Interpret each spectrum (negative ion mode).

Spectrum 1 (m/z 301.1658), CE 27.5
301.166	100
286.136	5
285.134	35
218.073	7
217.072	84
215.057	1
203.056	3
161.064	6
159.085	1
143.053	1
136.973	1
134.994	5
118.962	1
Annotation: Ranked ion formulas (unconfirmed): C15H25O6-, score 0.88. If right, neutral C15H26O6, [M-H]-. Under C15H25O6-: fragment formulas: 285.134 C14H21O6-, 217.072 C9H13O6-, 134.994 C3H3O6-. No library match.

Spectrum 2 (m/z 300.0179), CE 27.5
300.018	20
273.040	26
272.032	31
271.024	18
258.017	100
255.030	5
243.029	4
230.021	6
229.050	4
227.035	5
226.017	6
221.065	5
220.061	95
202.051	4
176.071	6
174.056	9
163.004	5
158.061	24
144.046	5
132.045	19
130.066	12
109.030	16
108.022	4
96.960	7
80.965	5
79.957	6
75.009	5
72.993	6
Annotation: Neutral losses: SO3 to 220.061. Fragments with one fitting formula: 158.061 C10H8NO-, 130.066 C9H8N-, 109.030 C6H5O2-, 72.993 C2HO3-. Formula: undetermined. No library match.

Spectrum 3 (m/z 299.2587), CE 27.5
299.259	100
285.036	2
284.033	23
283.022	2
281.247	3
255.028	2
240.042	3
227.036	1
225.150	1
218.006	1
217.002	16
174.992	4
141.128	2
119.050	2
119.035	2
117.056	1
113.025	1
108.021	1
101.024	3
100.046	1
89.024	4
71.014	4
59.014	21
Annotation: Fragments with one fitting formula: 101.024 C4H5O3-, 89.024 C3H5O3-, 71.014 C3H3O2-, 59.014 C2H3O2-. Often a marker: 89.024 (lactate); isomers are possible. Formula: undetermined. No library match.

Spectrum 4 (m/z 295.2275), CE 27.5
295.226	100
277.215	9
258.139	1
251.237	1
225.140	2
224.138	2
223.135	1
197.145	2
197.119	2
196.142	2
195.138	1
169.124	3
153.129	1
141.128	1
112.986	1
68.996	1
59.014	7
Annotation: Fragments with one fitting formula: 169.124 C10H17O2-, 153.129 C10H17O-, 141.128 C9H17O-, 59.014 C2H3O2-. Formula: undetermined. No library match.

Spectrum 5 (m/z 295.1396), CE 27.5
235.119	3
161.045	1
101.025	2
96.960	5
71.014	1
59.014	100	C2H3O2-
Annotation: Likely formula C10H20O6 ([M+CH3COO]-, ion C12H23O8-).

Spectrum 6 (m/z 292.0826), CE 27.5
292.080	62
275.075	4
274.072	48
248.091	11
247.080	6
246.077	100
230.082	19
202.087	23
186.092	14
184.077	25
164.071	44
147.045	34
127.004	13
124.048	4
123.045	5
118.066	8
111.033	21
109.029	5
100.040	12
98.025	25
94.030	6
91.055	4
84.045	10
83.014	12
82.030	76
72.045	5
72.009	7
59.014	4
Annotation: Neutral losses: H2O to 274.072, CH2O2 to 246.077. Fragments with one fitting formula: 127.004 C5H3O4-, 118.066 C8H8N-, 109.029 C6H5O2-, 100.040 C4H6NO2-, 98.025 C4H4NO2-, 94.030 C5H4NO-, 84.045 C4H6NO-, 83.014 C4H3O2-, 82.030 C4H4NO-, 72.045 C3H6NO-, 72.009 C2H2NO2-. Formula: undetermined. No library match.

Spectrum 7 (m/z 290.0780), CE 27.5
290.078	3	C13H12N3O5- precursor
162.039	4
161.036	100	C8H5N2O2-
131.038	3
96.960	1
Annotation: Ion formula probably C13H12N3O5-.

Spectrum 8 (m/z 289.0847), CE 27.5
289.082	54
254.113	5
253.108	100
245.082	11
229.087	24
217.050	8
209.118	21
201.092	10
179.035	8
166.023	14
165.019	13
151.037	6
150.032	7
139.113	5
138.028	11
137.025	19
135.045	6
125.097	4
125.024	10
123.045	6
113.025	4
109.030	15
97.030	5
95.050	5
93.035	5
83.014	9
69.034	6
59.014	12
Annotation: Neutral losses: HCl to 253.108, HPO3 to 209.118. Fragments with one fitting formula: 150.032 C6H4N3O2-, 139.113 C9H15O-, 123.045 C7H7O2-, 109.030 C6H5O2-, 97.030 C5H5O2-, 83.014 C4H3O2-, 69.034 C4H5O-, 59.014 C2H3O2-. Formula: undetermined. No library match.

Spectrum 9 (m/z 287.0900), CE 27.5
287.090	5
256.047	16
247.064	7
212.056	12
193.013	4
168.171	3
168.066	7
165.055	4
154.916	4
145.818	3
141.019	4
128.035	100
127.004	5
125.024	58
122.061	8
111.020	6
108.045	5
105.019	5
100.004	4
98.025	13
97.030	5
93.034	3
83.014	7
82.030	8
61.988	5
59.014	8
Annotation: Fragments with one fitting formula: 128.035 C5H6NO3-, 127.004 C5H3O4-, 125.024 C6H5O3-, 122.061 C7H8NO-, 111.020 C4H3N2O2-, 108.045 C6H6NO-, 98.025 C4H4NO2-, 97.030 C5H5O2-, 83.014 C4H3O2-, 82.030 C4H4NO-, 59.014 C2H3O2-. Ranked ion formulas (unconfirmed): C12H11N6O3-, score 0.22. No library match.

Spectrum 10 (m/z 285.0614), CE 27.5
285.062	70	C12H13O8- precursor
224.019	1
223.026	3
211.026	1
205.070	12
204.066	4
187.060	2
163.040	1
159.064	6
158.061	2
153.019	29	C7H5O4-
152.011	64	C7H4O4-•
151.040	1
143.069	7
142.066	4
133.029	1
131.069	1
129.054	1
117.054	2
116.051	1
109.030	15	C6H5O2-
108.022	100	C6H4O2-•
96.960	1
79.957	2
72.993	2
Annotation: [M-H]- of C12H14O8; a weak lead is O=C(O)c1cc(OC2OCC(O)C(O)C2O)ccc1O or something close to it. Class: Organooxygen compounds.
Possible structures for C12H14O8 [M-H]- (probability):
- O=C(O)c1cc(OC2OCC(O)C(O)C2O)ccc1O: 0.41
- 2,3-dihydroxybenzoic acid, O=C(O)c1cccc(OC2OCC(O)C(O)C2O)c1O: 0.04
- none of these: 0.55

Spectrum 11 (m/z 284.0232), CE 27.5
284.023	100	C11H10NO6S- precursor
238.018	1
223.026	1
222.023	14	C10H8NO3S- (loss of CH2O3)
210.023	7	C9H8NO3S- (loss of C2H2O3)
205.070	2
204.066	45	C11H10NO3- (loss of SO3)
186.056	8	C11H8NO2- (loss of H2O4S)
172.040	1
158.061	19	C10H8NO-
144.045	1
143.068	1
142.066	25	C10H8N-
132.046	1
130.066	3	C9H8N-
128.051	4	C9H6N-
116.051	8	C8H6N-
96.960	3	HO4S-
79.957	5
75.008	1
72.993	5	C2HO3-
Annotation: [M-H]- of C11H11NO6S, probably 2-hydroxy-3-(1-sulfoindol-3-yl)propanoic acid, O=C(O)C(O)Cc1cn(S(=O)(=O)O)c2ccccc12. Class: Indoles and derivatives.
Possible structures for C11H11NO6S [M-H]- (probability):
- 2-hydroxy-3-(1-sulfoindol-3-yl)propanoic acid, O=C(O)C(O)Cc1cn(S(=O)(=O)O)c2ccccc12: 0.74
- none of these: 0.26

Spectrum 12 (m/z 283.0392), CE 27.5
283.039	98	C11H11N2O5S- precursor
241.005	3
238.018	5	C10H8NO4S- (loss of CH3NO)
223.026	3
222.023	40	C10H8NO3S- (loss of CH3NO2)
210.023	2
209.016	2
204.086	2
204.066	4	C11H10NO3- (loss of HNO2S)
203.083	38	C11H11N2O2- (loss of SO3)
196.008	1
186.056	3
159.093	7	C10H11N2-
158.061	5	C10H8NO-
157.077	1
143.070	4
142.066	100	C10H8N-
130.066	2
117.054	1
116.051	41	C8H6N-
79.957	47
74.025	11	C2H4NO2-
72.009	8	C2H2NO2-
70.898	1
Annotation: Tentatively 2-amino-3-(1-sulfoindol-3-yl)propanoic acid, NC(Cc1cn(S(=O)(=O)O)c2ccccc12)C(=O)O (C11H12N2O5S, [M-H]-).
Possible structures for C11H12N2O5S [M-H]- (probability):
- 2-amino-3-(1-sulfoindol-3-yl)propanoic acid, NC(Cc1cn(S(=O)(=O)O)c2ccccc12)C(=O)O: 0.67
- 2-amino-3-(2-sulfo-1H-indol-3-yl)propanoic acid, NC(Cc1c(S(=O)(=O)O)[nH]c2ccccc12)C(=O)O: 0.05
- none of these: 0.28

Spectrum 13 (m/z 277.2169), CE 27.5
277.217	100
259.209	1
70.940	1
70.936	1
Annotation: Ion formula probably C18H29O2-.

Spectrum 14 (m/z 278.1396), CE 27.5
278.139	12	C15H20NO4- precursor
248.129	7	C14H18NO3- (loss of CH2O)
234.150	6	C14H20NO2- (loss of CO2)
217.143	5
216.139	100	C14H18NO- (loss of CH2O3)
205.142	2
204.139	19	C13H18NO- (loss of C2H2O3)
198.128	4
190.124	10	C12H16NO- (loss of C3H4O3)
188.144	3
186.129	8	C13H16N- (loss of C2H4O4)
176.108	3
174.129	2
161.084	2
160.113	11	C11H14N-
160.076	6	C10H10NO-
148.113	2
146.097	4
145.090	2
134.098	50	C9H12N-
132.082	2
120.082	4
119.074	2
96.960	3
73.029	2
71.050	2
60.993	13	CHO3-
59.014	3
Annotation: Likely formula C15H21NO4 ([M-H]-, ion C15H20NO4-).

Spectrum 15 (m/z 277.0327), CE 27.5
192.059	4
96.970	100	H2O4P-
78.959	40	O3P-
Annotation: The ion is C6H14O10P-. Class: Organic phosphoric acids and derivatives.
Possible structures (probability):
- Xylitol 5-phosphate, O=P(O)(O)OCC(O)C(O)C(O)CO as [M+HCOO]-: 0.30
- O=P(O)(O)OC(O)C(O)C(O)C(O)C(O)CO as [M-H]-: 0.15
- none of these: 0.55

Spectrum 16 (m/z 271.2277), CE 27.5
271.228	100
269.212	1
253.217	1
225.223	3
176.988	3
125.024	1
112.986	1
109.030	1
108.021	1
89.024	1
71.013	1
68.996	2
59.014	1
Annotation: The ion is C16H31O3-.

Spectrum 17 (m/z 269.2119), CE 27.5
269.212	100	C16H29O3- precursor
225.222	1	C15H29O- (loss of CO2)
222.879	1
209.191	2	C14H25O- (loss of C2H4O2)
186.957	1
123.126	1
89.024	1	C3H5O3-
88.040	2
83.014	1	C4H3O2-
73.030	1	C3H5O2-
59.014	1	C2H3O2-
57.034	1	C3H5O-
Annotation: Ion formula probably C16H29O3-.
Possible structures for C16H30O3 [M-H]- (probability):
- 15-oxo-hexadecanoic acid, CC(=O)CCCCCCCCCCCCCC(=O)O: 0.09
- none of these: 0.91

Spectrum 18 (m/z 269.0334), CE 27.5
269.033	16	C8H13O8S- precursor
129.056	1
96.960	100	HO4S-
79.957	1
Annotation: Likely formula C8H14O8S ([M-H]-, ion C8H13O8S-).
Possible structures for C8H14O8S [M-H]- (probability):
- 4-hydroxy-3,6-dimethyl-5-sulfooxyoxane-2-carboxylic acid, CC1OC(C(=O)O)C(C)C(O)C1OS(=O)(=O)O: 0.26
- methyl 4-hydroxy-6-methyl-5-sulfooxyoxane-2-carboxylate, COC(=O)C1CC(O)C(OS(=O)(=O)O)C(C)O1: 0.06
- 4-methoxy-3-methyl-5-sulfooxyoxane-2-carboxylic acid, COC1C(OS(=O)(=O)O)COC(C(=O)O)C1C: 0.04
- none of these: 0.64

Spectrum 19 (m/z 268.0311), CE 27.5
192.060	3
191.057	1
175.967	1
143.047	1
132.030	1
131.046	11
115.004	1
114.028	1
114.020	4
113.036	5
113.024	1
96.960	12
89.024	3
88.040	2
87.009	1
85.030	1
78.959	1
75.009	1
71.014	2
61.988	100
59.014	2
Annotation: Fragments with one fitting formula: 113.036 C4H5N2O2-. Ranked ion formulas (unconfirmed): C8H14NO5S2-, score 0.12. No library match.

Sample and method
Source given for the study: Coffea arabica
Acquired on: Q Exactive
Title: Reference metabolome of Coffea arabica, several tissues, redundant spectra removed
